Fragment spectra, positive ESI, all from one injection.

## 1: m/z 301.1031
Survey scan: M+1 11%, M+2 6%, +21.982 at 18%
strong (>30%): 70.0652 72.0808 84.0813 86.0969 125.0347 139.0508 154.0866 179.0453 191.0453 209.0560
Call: Precursor loses C6H10O5 to 139.0508. Tentative formulas, best first: C12H17N2O7+, score 0.96. Top candidate: [M+H]+ of C12H16N2O7. Under C12H17N2O7+: fragments: 209.0560 C9H9N2O4+, 191.0453 C9H7N2O3+, 179.0453 C8H7N2O3+, 154.0866 C8H12NO2+, 139.0508 C6H7N2O2+, 125.0347 C5H5N2O2+, 86.0969 C5H12N+, 84.0813 C5H10N+, 72.0808 C4H10N+, 70.0652 C4H8N+. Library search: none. Observed at 225 s. Collision energy 30.

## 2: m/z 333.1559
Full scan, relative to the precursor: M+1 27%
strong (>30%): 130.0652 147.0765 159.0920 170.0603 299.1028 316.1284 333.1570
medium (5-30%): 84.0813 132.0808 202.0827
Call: Tentatively tryptophylglutamine, NC(=O)CCC(NC(=O)C(N)Cc1c[nH]c2ccccc12)C(=O)O or a related isomer (C16H20N4O4, [M+H]+). Confidence 0.61. Observed at 225 s. Collision energy 30.
Candidates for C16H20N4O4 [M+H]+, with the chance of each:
- tryptophylglutamine, NC(=O)CCC(NC(=O)C(N)Cc1c[nH]c2ccccc12)C(=O)O: 0.61
- not listed: 0.39
Assigned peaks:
- m/z 333.1570 C16H21N4O4+ precursor
- m/z 316.1284 C16H18N3O4+ (NH3 lost)
- m/z 202.0827 C7H12N3O4+ (C9H9N lost)
- m/z 170.0603 C11H8NO+ (C5H13N3O3 lost)
- m/z 159.0920 C10H11N2+ (C6H10N2O4 lost)
- m/z 147.0765 C5H11N2O3+ (C11H10N2O lost)
- m/z 132.0808 C9H10N+
- m/z 130.0652 C9H8N+
- m/z 84.0813 C5H10N+

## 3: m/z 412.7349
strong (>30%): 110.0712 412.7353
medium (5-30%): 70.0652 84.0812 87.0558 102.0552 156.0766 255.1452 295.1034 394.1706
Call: Small ions: 156.0766 C6H10N3O2+, 110.0712 C5H8N3+, 102.0552 C4H8NO2+, 87.0558 C3H7N2O+, 84.0812 C5H10N+, 70.0652 C4H8N+. Often a marker: 110.0712 (histidine immonium), 84.0812 (lysine or pipecolate immonium), 70.0652 (proline immonium); isomers are possible. Formula: undetermined. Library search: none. The spectrum may be mixed. Observed at 229 s. Collision energy 30.

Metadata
Mass spectrometer: Thermo Q Exactive Orbitrap
Run type: pooled QC
Sample: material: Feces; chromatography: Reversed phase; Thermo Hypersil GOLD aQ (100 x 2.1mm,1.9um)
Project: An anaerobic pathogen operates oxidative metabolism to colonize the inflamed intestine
